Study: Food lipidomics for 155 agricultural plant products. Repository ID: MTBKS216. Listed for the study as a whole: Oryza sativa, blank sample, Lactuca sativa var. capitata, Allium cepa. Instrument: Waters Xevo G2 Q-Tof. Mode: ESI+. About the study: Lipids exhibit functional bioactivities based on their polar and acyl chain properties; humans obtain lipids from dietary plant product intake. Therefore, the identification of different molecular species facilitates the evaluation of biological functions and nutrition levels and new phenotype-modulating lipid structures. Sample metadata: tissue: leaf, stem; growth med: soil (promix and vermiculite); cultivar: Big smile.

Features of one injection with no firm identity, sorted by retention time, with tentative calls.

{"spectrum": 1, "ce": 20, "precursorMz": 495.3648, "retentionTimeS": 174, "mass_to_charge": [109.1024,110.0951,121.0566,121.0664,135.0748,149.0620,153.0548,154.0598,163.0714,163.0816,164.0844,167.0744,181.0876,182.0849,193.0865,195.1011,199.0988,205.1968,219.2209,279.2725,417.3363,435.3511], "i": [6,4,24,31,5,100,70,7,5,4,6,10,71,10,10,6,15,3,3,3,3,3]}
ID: Tentative composition C29H51O6+. A better scan would help confirm this. Much of the strong signal is not assigned to this ion.

{"spectrum": 2, "ce": 20, "precursorMz": 848.5800, "retentionTimeS": 175, "mass_to_charge": [184.0738,185.0736,848.5753], "i": [100,6,32], "label": ["C5H15NO4P+","","C48H83NO9P+ (precursor)"]}
ID: Likely the lipid PC 40:7;O (C48H82NO9P, [M+H]+). A better scan would help confirm this. Estimated probability 0.84.

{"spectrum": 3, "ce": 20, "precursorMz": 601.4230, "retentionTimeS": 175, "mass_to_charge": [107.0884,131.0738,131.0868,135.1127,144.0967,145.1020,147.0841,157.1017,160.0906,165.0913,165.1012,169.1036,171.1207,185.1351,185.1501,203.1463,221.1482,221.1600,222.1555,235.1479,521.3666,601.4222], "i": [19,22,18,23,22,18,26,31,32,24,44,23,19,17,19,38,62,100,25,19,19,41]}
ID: Tentative composition C40H57O4+. A better scan would help confirm this. Much of the strong signal is not assigned to this ion.
